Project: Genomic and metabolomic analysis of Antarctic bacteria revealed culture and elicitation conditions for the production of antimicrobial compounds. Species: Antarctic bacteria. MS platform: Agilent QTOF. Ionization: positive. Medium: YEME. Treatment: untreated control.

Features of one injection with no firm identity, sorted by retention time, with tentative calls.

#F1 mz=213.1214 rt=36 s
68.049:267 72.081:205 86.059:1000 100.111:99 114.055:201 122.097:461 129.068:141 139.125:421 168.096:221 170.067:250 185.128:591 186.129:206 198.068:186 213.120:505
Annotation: Neutral losses: CO to 185.128. Small ions: 114.055 C5H8NO2+, 100.111 C6H14N+, 86.059 C4H8NO+, 72.081 C4H10N+. Ranked ion formulas (unconfirmed): C10H17N2O3+ 0.22. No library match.

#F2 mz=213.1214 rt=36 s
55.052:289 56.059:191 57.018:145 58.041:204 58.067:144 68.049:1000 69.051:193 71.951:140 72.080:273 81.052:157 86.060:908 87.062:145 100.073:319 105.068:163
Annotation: Likely formula C10H16N2O3 ([M+H]+, ion C10H17N2O3+). Class: Carboxylic acids and derivatives.
Ranked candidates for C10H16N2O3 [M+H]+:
- CC(C)C1NC(=O)C2CC(O)CN2C1=O, p=0.49
- CC(C)C1NC(=O)C2C(O)CCN2C1=O, p=0.10
- other, p=0.41
Assigned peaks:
- 68.049 = C4H6N+
- 72.080 = C4H10N+
- 86.060 = C4H8NO+
- 105.068 = C8H9+

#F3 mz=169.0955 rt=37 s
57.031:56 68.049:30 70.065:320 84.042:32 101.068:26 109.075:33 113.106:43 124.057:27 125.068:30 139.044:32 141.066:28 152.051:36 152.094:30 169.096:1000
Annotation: Tentatively Cyclo(-Ala-Pro), CC1N=C(O)C2CCCN2C1=O (C8H12N2O2, [M+H]+). This scan alone may not settle the call.
Ranked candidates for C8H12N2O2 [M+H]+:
- Cyclo(-Ala-Pro), CC1N=C(O)C2CCCN2C1=O, p=0.68
- other, p=0.32
Assigned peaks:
- 68.049 = C4H6N+
- 70.065 = C4H8N+ loss of C4H5NO2
- 109.075 = C6H9N2+ loss of C2H4O2
- 113.106 = C6H13N2+ loss of C2O2
- 141.066 = C6H9N2O2+ loss of C2H4
- 169.096 = precursor

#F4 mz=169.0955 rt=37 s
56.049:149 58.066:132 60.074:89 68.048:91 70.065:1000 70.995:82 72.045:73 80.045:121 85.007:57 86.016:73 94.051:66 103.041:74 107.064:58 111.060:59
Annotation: Likely formula C8H12N2O2 ([M+H]+, ion C8H13N2O2+). This scan alone may not settle the call.
Ranked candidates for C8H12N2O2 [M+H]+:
- Cyclo(-Ala-Pro), CC1N=C(O)C2CCCN2C1=O, p=0.18
- CC1C(=O)NC(=O)C2CCCN12, p=0.03
- other, p=0.79
Assigned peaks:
- 56.049 = C3H6N+
- 58.066 = C3H8N+
- 68.048 = C4H6N+
- 70.065 = C4H8N+ loss of C4H5NO2
- 72.045 = C3H6NO+ loss of C5H7NO

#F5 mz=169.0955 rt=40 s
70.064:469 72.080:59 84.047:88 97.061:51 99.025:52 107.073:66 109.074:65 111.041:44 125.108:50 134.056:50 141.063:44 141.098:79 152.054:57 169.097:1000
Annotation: Tentative composition C8H13N2O2+.
Assigned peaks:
- 70.064 = C4H8N+ loss of C4H5NO2
- 72.080 = C4H10N+ loss of C4H3NO2
- 125.108 = C7H13N2+ loss of CO2
- 169.097 = precursor

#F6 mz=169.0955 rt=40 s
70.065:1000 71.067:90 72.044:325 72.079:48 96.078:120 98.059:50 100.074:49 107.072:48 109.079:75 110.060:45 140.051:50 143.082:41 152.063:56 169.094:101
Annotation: [M+H]+ of C8H12N2O2; a weak lead is Cyclo(-Ala-Pro), CC1N=C(O)C2CCCN2C1=O or something close to it.
Ranked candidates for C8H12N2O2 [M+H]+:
- Cyclo(-Ala-Pro), CC1N=C(O)C2CCCN2C1=O, p=0.40
- other, p=0.60
Assigned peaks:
- 70.065 = C4H8N+ loss of C4H5NO2
- 72.044 = C3H6NO+ loss of C5H7NO
- 98.059 = C5H8NO+ loss of C3H5NO
- 110.060 = C6H8NO+ loss of C2H5NO
- 143.082 = C6H11N2O2+ loss of C2H2

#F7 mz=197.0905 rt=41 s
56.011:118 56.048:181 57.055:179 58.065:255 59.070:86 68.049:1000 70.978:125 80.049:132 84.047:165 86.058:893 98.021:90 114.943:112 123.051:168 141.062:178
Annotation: Likely formula C9H12N2O3 ([M+H]+, ion C9H13N2O3+).
Ranked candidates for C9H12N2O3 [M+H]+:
- C=CCN1C(=O)N2CCCC2(O)C1=O, p=0.04
- C=CCN1C(=O)C2CC(O)CN2C1=O (in silico), p=0.03
- C=CC1NC(=O)C2CC(O)CN2C1=O (in silico), p=0.03
- O=C1C2CC(O)CN2C(=O)N1C1CC1 (in silico), p=0.03
- other, p=0.87
Assigned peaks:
- 56.011 = C2H2NO+
- 56.048 = C3H6N+
- 58.065 = C3H8N+
- 68.049 = C4H6N+
- 80.049 = C5H6N+
- 86.058 = C4H8NO+

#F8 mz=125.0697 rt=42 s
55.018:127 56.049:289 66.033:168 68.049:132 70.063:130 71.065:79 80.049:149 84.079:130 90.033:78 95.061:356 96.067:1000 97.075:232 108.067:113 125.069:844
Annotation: Likely formula C6H8N2O ([M+H]+, ion C6H9N2O+).
Assigned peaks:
- 55.018 = C3H3O+ loss of C3H6N2
- 56.049 = C3H6N+ loss of C3H3NO
- 66.033 = C4H4N+ loss of C2H5NO
- 68.049 = C4H6N+ loss of C2H3NO
- 80.049 = C5H6N+ loss of CH3NO
- 90.033 = C6H4N+ loss of H2O + NH3
- 95.061 = C5H7N2+ loss of CH2O
- 97.075 = C5H9N2+ loss of CO
- 125.069 = precursor

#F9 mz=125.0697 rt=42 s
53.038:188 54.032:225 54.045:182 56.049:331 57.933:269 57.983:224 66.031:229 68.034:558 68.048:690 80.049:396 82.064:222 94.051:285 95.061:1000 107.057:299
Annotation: Likely formula C6H8N2O ([M+H]+, ion C6H9N2O+).
Ranked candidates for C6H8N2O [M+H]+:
- Cn1cnc(CC=O)c1, p=0.16
- 2-(1-methylimidazol-4-yl)ethenol, Cn1cnc(C=CO)c1, p=0.12
- other, p=0.72
Assigned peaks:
- 53.038 = C4H5+ loss of C2H4N2O
- 56.049 = C3H6N+ loss of C3H3NO
- 68.048 = C4H6N+ loss of C2H3NO
- 80.049 = C5H6N+ loss of CH3NO
- 82.064 = C5H8N+ loss of HNCO
- 95.061 = C5H7N2+ loss of CH2O

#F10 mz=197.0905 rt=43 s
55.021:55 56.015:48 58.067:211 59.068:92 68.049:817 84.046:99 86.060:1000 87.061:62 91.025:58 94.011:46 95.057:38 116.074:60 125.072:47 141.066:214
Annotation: Likely formula C9H12N2O3 ([M+H]+, ion C9H13N2O3+).
Ranked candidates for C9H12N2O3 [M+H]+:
- C=CCN1C(=O)N2CCCC2(O)C1=O, p=0.04
- C=CCN1C(=O)C2CC(O)CN2C1=O (in silico), p=0.03
- C=CC1NC(=O)C2CC(O)CN2C1=O (in silico), p=0.03
- O=C1C2CC(O)CN2C(=O)N1C1CC1 (in silico), p=0.03
- other, p=0.87
Assigned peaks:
- 68.049 = C4H6N+
- 84.046 = C4H6NO+
- 86.060 = C4H8NO+
- 125.072 = C6H9N2O+ loss of C3H4O2
- 141.066 = C6H9N2O2+ loss of C3H4O

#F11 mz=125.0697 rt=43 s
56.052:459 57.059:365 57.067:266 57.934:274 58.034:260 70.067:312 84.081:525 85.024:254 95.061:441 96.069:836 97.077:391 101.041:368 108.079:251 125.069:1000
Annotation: The ion is C6H9N2O+. This scan alone may not settle the call. Some main peaks are unassigned, so the spectrum may be mixed.

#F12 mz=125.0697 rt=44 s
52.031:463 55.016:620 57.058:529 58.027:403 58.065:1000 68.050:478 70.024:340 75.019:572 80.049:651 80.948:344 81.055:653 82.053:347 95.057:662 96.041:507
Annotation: Likely formula C6H8N2O ([M+H]+, ion C6H9N2O+). This scan alone may not settle the call.
Ranked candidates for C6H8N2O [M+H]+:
- 3,5-dimethyl-1H-pyridazin-6-one, Cc1cc(C)c(=O)[nH]n1, p=0.25
- 5-Methyl-2-pyrazinemethanol, Cc1cnc(CO)cn1, p=0.07
- 1,3-Dimethyl-1H-pyrazole-4-carbaldehyde, Cc1nn(C)cc1C=O, p=0.06
- other, p=0.62
Assigned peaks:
- 58.027 = C2H4NO+ loss of C4H5N
- 58.065 = C3H8N+ loss of C3HNO
- 68.050 = C4H6N+ loss of C2H3NO
- 80.049 = C5H6N+ loss of CH3NO

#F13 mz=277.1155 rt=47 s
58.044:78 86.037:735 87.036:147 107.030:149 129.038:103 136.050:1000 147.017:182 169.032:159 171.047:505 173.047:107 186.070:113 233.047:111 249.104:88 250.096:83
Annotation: [M+H]+ of C14H16N2O4; a weak lead is cyclo(3-Hydroxy-Pro-Tyr), O=C1NC(Cc2ccc(O)cc2)C(=O)N2CC(O)CC12 or something close to it. Class: Carboxylic acids and derivatives. This scan alone may not settle the call.
Ranked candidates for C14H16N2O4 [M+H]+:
- cyclo(3-Hydroxy-Pro-Tyr), O=C1NC(Cc2ccc(O)cc2)C(=O)N2CC(O)CC12, p=0.64
- other, p=0.36

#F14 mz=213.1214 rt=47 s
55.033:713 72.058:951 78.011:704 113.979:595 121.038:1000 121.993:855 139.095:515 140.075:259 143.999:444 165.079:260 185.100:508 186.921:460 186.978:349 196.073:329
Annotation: The ion is C10H17N2O3+. This scan alone may not settle the call.

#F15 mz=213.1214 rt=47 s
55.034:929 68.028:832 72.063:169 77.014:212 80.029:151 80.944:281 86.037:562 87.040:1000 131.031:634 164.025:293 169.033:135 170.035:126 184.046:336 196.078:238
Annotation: Tentative composition C10H17N2O3+. This scan alone may not settle the call. Some main peaks are unassigned, so the spectrum may be mixed.

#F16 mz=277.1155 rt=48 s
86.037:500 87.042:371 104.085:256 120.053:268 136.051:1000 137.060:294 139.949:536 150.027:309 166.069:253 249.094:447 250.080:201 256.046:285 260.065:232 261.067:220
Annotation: Tentative composition C14H17N2O4+. This scan alone may not settle the call.

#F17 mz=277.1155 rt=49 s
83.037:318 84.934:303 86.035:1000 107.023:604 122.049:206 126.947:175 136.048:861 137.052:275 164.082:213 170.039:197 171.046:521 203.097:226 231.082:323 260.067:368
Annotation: Tentative composition C14H17N2O4+. This scan alone may not settle the call.

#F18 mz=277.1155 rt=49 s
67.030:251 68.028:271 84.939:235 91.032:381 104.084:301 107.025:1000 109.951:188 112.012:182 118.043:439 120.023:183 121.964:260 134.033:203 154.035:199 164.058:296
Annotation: Tentative composition C14H17N2O4+. This scan alone may not settle the call.

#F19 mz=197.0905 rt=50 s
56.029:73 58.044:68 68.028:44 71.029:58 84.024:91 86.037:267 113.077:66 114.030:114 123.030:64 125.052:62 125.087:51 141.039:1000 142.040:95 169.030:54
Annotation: Tentative composition C9H13N2O3+. This scan alone may not settle the call.

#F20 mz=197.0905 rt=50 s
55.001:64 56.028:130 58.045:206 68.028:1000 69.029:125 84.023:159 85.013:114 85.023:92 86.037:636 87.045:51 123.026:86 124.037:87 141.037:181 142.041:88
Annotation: Tentative composition C9H13N2O3+. This scan alone may not settle the call. Some main peaks are unassigned, so the spectrum may be mixed.

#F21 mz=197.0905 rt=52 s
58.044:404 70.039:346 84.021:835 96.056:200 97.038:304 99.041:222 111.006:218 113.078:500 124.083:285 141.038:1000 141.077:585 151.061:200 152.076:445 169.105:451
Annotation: Tentative composition C9H13N2O3+. This scan alone may not settle the call.

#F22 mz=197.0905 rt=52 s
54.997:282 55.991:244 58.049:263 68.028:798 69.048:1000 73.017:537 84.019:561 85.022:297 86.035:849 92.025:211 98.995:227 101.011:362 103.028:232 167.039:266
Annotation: Tentative composition C9H13N2O3+. This scan alone may not settle the call. Some main peaks are unassigned, so the spectrum may be mixed.

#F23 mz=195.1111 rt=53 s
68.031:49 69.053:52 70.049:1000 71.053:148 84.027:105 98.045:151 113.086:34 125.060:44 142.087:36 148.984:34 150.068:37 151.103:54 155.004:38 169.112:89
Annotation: Tentative composition C10H15N2O2+. This scan alone may not settle the call.

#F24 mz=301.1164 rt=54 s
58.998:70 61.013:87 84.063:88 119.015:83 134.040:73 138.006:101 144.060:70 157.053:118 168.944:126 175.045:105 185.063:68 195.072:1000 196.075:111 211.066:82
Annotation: Tentative composition C16H17N2O4+. This scan alone may not settle the call. Some main peaks are unassigned, so the spectrum may be mixed.

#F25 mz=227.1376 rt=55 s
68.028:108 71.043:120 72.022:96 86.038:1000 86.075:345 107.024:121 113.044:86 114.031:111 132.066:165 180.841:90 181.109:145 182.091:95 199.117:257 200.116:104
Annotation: The ion is C11H19N2O3+. This scan alone may not settle the call.

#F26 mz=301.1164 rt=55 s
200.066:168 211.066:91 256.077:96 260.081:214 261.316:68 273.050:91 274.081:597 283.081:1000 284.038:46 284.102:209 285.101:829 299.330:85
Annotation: Tentative composition C16H17N2O4+. This scan alone may not settle the call.

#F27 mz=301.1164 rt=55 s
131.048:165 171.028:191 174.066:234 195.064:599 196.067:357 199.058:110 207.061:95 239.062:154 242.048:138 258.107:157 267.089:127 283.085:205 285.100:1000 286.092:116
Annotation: Tentative composition C16H17N2O4+. This scan alone may not settle the call.
Assigned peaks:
- 131.048 = C9H7O+
- 195.064 = C10H11O4+

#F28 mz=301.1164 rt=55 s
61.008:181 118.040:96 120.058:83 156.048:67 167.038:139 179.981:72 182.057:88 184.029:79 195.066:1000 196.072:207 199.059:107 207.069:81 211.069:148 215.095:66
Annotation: Likely formula C16H16N2O4 ([M+H]+, ion C16H17N2O4+). This scan alone may not settle the call.
Ranked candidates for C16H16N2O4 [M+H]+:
- Pyridindolol K2, CC(=O)OCc1cc2c([nH]c3ccccc32)c(C(O)CO)n1, p=0.11
- CC(=O)OCc1cc(C=C(C)C(=O)O)nn1-c1ccccc1, p=0.05
- other, p=0.84
Assigned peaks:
- 195.066 = C10H11O4+
- 211.069 = C9H11N2O4+ loss of C7H6

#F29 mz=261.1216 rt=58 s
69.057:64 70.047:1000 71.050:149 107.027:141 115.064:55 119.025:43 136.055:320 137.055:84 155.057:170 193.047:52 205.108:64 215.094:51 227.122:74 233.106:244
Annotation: The ion is C14H17N2O3+. This scan alone may not settle the call.
